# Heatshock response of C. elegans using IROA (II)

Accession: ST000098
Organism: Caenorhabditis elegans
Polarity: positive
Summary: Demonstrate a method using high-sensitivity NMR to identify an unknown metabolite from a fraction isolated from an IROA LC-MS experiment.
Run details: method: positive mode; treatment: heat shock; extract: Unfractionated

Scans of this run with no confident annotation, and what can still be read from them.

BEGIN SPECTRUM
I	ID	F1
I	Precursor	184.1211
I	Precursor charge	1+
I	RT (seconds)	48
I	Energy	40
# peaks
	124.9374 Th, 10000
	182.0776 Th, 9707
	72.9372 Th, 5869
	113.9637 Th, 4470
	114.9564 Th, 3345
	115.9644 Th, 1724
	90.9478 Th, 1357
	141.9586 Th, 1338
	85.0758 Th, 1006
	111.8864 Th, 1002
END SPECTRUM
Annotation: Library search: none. No formula scored well.

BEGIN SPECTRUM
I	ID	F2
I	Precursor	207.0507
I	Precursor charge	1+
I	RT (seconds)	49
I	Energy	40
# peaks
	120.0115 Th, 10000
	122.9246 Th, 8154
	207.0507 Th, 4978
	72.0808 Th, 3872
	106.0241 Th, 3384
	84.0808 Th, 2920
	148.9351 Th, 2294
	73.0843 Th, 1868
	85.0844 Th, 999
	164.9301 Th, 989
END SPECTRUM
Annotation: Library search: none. No formula scored well.

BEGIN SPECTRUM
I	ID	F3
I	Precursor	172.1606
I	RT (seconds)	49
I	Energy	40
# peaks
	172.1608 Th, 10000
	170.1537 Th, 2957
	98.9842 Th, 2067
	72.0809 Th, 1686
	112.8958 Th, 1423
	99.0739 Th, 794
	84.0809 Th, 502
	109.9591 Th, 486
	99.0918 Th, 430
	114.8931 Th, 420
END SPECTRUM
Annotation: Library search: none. No formula scored well.

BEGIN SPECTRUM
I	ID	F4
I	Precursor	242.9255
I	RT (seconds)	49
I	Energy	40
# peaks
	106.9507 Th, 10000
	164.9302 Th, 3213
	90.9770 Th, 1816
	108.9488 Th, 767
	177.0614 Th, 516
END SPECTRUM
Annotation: Reads as inorganic or metal-containing ion.

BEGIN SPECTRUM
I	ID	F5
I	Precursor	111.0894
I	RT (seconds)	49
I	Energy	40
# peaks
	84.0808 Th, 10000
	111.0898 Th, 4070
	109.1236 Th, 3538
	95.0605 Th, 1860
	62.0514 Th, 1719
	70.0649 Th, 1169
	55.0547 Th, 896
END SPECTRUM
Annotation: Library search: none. No formula scored well.

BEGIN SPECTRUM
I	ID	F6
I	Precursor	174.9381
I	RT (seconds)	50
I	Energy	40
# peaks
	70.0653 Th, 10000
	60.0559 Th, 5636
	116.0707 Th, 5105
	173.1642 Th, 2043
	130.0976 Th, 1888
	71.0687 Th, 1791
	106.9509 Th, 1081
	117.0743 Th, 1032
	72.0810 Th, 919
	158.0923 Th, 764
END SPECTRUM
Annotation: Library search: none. No formula scored well. The spectrum may be mixed.

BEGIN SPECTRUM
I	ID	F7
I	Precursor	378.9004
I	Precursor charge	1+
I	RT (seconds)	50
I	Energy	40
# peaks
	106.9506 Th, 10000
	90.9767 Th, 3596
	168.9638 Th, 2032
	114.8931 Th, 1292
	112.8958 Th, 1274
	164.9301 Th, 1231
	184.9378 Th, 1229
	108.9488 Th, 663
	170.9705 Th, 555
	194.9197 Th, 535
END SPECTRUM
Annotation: Reads as inorganic or metal-containing ion.

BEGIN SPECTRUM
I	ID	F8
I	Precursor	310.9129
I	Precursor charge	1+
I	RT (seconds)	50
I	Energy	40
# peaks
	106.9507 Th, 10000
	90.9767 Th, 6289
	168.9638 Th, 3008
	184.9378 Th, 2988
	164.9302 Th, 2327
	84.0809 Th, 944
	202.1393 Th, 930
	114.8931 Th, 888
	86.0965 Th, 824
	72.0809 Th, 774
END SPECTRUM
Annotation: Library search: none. No formula scored well. Low-mass fragments fit 86.0965 C5H12N+, 84.0809 C5H10N+, 72.0809 C4H10N+.

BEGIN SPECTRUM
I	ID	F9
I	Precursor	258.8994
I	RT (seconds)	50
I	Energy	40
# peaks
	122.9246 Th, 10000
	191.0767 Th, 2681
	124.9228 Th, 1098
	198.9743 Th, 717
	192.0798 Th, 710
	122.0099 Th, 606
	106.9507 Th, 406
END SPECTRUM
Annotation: Probably not a sample metabolite as such: salt cluster ion, C3H3O6Na2K2+.

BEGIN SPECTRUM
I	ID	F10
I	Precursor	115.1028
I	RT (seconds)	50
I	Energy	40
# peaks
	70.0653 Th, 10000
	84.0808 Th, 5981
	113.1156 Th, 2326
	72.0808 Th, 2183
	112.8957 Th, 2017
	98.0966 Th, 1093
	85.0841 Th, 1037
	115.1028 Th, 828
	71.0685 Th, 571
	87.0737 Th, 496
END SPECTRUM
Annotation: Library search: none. No formula scored well. The spectrum may be mixed.

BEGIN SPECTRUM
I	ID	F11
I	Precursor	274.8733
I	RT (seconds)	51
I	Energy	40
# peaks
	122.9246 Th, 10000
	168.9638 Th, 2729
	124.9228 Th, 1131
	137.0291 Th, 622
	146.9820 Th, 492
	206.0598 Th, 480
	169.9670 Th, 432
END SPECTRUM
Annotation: Reads as inorganic or metal-containing ion.

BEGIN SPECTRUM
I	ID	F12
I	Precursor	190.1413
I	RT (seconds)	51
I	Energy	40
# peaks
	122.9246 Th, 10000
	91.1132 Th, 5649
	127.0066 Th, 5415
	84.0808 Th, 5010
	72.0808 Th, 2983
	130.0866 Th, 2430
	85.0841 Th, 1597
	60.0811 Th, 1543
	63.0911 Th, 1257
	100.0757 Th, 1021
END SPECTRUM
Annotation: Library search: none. No formula scored well. Low-mass fragments fit 130.0866 C6H12NO2+. The spectrum may be mixed.

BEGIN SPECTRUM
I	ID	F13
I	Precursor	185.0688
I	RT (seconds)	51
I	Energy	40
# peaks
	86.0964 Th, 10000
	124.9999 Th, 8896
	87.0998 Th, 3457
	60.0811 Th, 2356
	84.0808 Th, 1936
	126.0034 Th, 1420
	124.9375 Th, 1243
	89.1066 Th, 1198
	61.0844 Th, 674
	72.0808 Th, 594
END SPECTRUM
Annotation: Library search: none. No formula scored well. Low-mass fragments fit 72.0808 C4H10N+, 60.0811 C3H10N+. The spectrum may be mixed.

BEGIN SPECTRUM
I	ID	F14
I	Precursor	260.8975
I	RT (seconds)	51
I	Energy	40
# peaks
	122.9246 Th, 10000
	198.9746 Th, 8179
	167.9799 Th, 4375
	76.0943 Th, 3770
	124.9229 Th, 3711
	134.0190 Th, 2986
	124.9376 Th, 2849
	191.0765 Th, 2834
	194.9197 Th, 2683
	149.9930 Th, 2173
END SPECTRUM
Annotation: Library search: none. No formula scored well.

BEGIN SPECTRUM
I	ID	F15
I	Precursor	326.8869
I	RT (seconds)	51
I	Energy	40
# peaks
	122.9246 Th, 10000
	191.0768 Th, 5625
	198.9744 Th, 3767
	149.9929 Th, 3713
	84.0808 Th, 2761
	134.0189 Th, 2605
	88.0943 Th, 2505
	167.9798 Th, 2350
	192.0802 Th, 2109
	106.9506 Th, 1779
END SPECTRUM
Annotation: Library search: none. No formula scored well. Low-mass fragments fit 84.0808 C5H10N+. Commonly read as 84.0808 (lysine or pipecolate immonium), though other structures fit.

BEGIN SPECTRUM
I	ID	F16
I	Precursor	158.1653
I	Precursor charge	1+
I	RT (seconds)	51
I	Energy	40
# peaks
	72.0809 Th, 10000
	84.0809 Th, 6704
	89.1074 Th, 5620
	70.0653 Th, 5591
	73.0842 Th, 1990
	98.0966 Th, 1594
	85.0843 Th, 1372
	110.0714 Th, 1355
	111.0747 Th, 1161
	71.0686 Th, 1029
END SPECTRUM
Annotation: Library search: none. No formula scored well. Low-mass fragments fit 98.0966 C6H12N+, 89.1074 C4H13N2+, 84.0809 C5H10N+, 72.0809 C4H10N+, 70.0653 C4H8N+. Commonly read as 84.0809 (lysine or pipecolate immonium), 70.0653 (proline immonium), though other structures fit.

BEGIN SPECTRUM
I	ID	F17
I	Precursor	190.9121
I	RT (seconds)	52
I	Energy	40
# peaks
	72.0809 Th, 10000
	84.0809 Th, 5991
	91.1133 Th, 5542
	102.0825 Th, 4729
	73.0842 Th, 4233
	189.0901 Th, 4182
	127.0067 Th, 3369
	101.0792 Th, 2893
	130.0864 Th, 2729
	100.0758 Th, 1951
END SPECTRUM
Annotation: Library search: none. No formula scored well. The spectrum may be mixed.

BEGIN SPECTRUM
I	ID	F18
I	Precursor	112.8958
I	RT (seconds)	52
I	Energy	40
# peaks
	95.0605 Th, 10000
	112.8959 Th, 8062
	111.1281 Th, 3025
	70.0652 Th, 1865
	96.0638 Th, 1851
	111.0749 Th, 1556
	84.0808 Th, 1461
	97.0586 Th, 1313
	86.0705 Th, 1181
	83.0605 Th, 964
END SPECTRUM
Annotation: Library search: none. No formula scored well.

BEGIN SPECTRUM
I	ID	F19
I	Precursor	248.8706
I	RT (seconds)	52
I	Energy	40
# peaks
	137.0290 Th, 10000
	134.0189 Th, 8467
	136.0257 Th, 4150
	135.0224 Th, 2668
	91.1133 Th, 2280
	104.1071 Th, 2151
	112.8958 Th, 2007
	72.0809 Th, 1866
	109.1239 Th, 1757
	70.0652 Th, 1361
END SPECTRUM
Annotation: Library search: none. No formula scored well.

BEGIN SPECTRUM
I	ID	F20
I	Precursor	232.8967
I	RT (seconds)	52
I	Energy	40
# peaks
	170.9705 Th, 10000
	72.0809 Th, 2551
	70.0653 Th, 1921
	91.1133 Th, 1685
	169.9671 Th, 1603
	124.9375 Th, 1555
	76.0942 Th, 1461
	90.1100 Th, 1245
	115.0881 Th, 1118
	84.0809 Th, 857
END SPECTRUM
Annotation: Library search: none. No formula scored well.

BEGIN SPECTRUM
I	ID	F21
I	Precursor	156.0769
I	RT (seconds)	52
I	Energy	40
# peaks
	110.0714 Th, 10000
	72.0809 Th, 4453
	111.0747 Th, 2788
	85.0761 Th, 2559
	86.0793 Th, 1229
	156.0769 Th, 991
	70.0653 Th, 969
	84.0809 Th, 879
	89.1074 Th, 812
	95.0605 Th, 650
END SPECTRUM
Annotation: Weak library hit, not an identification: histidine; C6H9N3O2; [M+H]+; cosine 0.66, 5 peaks. No formula scored well. Precursor loses CH2O2 to 110.0714. Low-mass fragments fit 110.0714 C5H8N3+, 95.0605 C5H7N2+, 85.0761 C4H9N2+, 84.0809 C5H10N+, 72.0809 C4H10N+, 70.0653 C4H8N+. Commonly read as 110.0714 (histidine immonium), though other structures fit.

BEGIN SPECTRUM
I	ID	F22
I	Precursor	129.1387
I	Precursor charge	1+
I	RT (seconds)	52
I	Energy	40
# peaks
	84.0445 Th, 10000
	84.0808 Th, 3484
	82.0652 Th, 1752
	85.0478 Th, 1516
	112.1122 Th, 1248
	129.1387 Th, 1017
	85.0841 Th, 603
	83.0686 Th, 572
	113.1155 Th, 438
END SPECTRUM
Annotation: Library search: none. No formula scored well. Precursor loses NH3 to 112.1122, C2H7N to 84.0808. Low-mass fragments fit 112.1122 C7H14N+, 84.0808 C5H10N+. Commonly read as 84.0808 (lysine or pipecolate immonium), though other structures fit.

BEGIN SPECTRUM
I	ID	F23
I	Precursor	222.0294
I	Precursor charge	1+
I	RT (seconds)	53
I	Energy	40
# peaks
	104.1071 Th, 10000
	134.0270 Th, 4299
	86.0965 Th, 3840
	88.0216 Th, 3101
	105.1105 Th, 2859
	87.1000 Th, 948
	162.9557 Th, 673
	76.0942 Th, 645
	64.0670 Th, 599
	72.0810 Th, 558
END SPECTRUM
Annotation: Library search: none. No formula scored well.

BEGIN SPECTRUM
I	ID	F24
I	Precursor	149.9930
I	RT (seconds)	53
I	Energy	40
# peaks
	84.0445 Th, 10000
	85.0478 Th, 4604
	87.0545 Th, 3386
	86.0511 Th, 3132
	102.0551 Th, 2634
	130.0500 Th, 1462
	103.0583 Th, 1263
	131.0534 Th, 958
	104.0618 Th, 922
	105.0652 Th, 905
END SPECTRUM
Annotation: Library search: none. No formula scored well.

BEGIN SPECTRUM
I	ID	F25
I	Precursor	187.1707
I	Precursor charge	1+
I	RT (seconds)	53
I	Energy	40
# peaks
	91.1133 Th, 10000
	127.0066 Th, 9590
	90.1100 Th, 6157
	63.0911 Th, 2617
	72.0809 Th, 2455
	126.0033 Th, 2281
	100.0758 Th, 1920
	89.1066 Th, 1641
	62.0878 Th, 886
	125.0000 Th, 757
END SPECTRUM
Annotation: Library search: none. No formula scored well.

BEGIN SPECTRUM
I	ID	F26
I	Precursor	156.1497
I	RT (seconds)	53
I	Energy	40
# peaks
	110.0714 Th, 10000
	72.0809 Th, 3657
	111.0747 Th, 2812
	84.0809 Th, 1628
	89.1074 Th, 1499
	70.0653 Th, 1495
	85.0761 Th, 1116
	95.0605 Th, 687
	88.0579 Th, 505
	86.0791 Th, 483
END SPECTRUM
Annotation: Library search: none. No formula scored well. Low-mass fragments fit 89.1074 C4H13N2+, 85.0761 C4H9N2+, 84.0809 C5H10N+, 72.0809 C4H10N+, 70.0653 C4H8N+. Commonly read as 84.0809 (lysine or pipecolate immonium), though other structures fit. The spectrum may be mixed.

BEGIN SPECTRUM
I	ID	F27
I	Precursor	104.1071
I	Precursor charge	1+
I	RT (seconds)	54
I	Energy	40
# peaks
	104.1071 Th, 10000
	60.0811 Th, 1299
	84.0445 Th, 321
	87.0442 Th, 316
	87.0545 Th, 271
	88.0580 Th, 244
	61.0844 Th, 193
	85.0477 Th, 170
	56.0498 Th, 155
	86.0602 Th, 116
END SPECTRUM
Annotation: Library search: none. No formula scored well. Low-mass fragments fit 60.0811 C3H10N+.

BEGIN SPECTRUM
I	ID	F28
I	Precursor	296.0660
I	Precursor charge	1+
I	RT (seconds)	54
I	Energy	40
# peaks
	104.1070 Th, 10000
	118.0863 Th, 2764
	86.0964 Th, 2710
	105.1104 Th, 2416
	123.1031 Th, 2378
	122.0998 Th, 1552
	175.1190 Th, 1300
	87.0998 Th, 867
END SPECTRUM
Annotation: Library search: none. No formula scored well. Low-mass fragments fit 118.0863 C5H12NO2+, 104.1070 C5H14NO+, 86.0964 C5H12N+. Commonly read as 104.1070 (choline), 86.0964 (leucine or isoleucine immonium), though other structures fit.

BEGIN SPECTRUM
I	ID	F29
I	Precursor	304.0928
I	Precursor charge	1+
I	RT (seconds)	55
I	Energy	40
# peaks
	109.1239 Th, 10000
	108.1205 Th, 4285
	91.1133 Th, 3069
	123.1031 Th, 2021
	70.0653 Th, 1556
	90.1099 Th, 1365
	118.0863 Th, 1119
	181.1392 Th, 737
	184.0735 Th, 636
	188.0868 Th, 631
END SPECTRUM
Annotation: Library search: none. No formula scored well. Low-mass fragments fit 118.0863 C5H12NO2+, 70.0653 C4H8N+. Commonly read as 70.0653 (proline immonium), though other structures fit.

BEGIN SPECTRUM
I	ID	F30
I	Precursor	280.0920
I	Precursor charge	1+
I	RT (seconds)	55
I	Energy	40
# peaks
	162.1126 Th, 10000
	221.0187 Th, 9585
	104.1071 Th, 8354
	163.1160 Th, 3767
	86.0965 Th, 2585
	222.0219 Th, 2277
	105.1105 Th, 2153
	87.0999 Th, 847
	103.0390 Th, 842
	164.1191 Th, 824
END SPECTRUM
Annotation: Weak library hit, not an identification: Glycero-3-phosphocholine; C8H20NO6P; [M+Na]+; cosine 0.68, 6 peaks. No formula scored well. Precursor loses C3H9N to 221.0187. Low-mass fragments fit 103.0390 C4H7O3+, 86.0965 C5H12N+. Commonly read as 86.0965 (leucine or isoleucine immonium), though other structures fit.

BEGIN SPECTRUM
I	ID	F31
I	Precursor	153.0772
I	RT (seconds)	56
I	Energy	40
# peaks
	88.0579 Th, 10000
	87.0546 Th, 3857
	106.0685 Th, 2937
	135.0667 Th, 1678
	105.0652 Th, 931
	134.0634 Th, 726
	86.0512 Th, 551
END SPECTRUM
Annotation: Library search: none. No formula scored well. Precursor loses H2O to 135.0667. Low-mass fragments fit 135.0667 C6H7N4+.

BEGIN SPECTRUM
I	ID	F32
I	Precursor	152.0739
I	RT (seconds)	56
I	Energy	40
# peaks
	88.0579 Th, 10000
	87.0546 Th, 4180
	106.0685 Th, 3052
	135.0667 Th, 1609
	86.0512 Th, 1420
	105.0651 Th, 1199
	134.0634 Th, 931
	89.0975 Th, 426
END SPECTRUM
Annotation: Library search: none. No formula scored well. Precursor loses CH2O2 to 106.0685, CH2O2 + H2O to 88.0579.

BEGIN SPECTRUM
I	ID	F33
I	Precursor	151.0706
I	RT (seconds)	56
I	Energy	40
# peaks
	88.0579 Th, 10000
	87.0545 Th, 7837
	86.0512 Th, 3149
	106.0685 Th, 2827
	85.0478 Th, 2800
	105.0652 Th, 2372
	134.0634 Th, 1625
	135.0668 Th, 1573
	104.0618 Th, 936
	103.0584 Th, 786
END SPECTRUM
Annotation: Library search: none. No formula scored well. Precursor loses CH2O2 to 105.0652, CH2O2 + H2O to 87.0545.

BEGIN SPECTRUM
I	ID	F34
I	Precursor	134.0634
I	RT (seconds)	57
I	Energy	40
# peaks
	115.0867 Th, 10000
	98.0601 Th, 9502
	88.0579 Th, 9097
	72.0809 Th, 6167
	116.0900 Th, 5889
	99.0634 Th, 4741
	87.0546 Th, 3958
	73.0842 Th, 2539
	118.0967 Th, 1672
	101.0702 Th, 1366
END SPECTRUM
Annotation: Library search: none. No formula scored well. Precursor loses CH2O2 to 88.0579. Low-mass fragments fit 72.0809 C4H10N+.
